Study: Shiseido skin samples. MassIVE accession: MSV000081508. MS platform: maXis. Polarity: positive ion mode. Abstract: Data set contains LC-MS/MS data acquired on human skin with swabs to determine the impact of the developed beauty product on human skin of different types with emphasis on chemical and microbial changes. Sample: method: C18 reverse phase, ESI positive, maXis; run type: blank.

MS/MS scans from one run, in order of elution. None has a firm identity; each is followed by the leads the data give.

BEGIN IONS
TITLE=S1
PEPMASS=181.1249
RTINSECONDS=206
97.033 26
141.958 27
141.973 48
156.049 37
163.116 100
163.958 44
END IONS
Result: Tentative composition C8H21O2S+. This scan alone may not settle the call. Some main peaks are unassigned, so the spectrum may be mixed.

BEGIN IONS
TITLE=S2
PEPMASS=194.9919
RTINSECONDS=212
135.039 15
156.973 11 C3H2NaO6+ (C3H2 lost)
158.970 22
176.981 100
188.973 20
194.990 33 C6H4NaO6+ precursor
END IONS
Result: Tentative composition C6H4NaO6+. This scan alone may not settle the call.

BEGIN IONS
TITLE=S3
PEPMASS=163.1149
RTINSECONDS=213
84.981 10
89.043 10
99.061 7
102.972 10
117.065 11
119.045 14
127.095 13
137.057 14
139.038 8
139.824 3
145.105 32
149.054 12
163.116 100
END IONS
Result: Tentative composition C8H19OS+. Another ion of the same compound would help confirm this.

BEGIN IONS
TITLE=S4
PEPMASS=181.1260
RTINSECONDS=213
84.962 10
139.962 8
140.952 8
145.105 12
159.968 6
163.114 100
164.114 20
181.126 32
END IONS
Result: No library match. Formula: undetermined. Neutral losses: H2O to 163.114, 2 H2O to 145.105.

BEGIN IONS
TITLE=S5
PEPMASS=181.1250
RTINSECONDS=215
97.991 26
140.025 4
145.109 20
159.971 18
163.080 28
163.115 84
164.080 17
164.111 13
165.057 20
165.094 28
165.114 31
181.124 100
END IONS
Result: Tentative composition C8H21O2S+. This scan alone may not settle the call.

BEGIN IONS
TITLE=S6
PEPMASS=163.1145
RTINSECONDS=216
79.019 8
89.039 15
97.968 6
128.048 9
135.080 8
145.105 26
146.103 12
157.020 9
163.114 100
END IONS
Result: Tentative composition C8H19OS+. Another ion of the same compound would help confirm this.

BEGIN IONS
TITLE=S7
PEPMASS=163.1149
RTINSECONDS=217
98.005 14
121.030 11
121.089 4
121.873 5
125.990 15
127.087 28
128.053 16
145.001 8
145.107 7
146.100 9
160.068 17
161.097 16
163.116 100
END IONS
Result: Tentative composition C8H19OS+. Another ion of the same compound would help confirm this. Some main peaks are unassigned, so the spectrum may be mixed.

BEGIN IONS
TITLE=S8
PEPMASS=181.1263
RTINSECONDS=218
97.047 14
101.059 9
135.088 18
163.001 14
163.115 100 C8H19OS+ (H2O lost)
164.115 21
177.060 12
181.126 34 C8H21O2S+ precursor
END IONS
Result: Tentative composition C8H21O2S+. This scan alone may not settle the call.

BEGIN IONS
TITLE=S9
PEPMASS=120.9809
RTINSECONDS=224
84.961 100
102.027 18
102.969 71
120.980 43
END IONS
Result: Reads as inorganic or metal-containing ion. This scan alone may not settle the call.

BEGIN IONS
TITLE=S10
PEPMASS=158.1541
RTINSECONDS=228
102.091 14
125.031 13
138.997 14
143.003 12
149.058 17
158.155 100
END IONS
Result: C9H20NO+; most likely C9H19NO as [M+H]+. No structure assigned.

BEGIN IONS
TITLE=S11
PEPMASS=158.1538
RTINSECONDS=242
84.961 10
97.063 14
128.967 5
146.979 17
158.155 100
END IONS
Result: Tentative composition C9H20NO+.

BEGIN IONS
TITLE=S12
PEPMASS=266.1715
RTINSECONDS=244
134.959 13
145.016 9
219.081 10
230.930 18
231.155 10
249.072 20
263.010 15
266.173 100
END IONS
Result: Tentative composition C13H25NNaO3+. Another ion of the same compound would help confirm this.

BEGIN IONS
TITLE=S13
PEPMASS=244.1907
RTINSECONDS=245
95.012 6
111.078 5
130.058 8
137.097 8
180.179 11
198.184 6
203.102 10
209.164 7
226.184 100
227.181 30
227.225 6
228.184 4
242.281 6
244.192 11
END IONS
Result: The ion is C13H26NO3+. This scan alone may not settle the call.

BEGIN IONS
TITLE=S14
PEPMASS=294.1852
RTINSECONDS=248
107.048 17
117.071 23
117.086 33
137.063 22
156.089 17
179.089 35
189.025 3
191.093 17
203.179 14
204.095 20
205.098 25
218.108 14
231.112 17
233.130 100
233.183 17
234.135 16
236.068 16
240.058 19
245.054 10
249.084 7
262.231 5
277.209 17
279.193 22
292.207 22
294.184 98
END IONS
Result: Tentative composition C20H24NO+.

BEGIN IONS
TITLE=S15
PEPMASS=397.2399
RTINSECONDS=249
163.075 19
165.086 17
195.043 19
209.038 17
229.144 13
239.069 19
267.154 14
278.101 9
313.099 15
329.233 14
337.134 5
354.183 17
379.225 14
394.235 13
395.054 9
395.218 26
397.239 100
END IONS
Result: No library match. Candidate ion formulas, none certain: C18H38O7P+ (68% of fragment height).

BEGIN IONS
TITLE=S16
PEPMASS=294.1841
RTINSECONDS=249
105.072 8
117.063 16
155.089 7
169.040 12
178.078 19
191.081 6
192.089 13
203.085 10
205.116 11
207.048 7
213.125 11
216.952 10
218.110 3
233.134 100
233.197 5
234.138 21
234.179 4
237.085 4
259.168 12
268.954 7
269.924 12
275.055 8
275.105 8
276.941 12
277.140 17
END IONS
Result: Tentative composition C20H24NO+.

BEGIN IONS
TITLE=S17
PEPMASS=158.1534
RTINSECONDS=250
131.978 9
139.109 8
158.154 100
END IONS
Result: Tentative composition C9H20NO+. This scan alone may not settle the call.

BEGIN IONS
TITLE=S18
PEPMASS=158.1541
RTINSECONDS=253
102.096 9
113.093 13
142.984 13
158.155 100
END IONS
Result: Tentative composition C9H20NO+.

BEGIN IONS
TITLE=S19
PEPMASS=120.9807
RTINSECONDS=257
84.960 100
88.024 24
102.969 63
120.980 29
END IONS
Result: Likely calcium adduct ion: CaCH5O4+. This scan alone may not settle the call.
